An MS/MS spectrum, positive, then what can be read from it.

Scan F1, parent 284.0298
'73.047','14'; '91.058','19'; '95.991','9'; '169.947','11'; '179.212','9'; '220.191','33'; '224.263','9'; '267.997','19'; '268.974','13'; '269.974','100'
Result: Likely inorganic or metal-containing ion. A better scan would help confirm this. (p = 0.78). RT 15.7 min.

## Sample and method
Source given for the study: environmental samples
Instrument: Q Exactive
Sample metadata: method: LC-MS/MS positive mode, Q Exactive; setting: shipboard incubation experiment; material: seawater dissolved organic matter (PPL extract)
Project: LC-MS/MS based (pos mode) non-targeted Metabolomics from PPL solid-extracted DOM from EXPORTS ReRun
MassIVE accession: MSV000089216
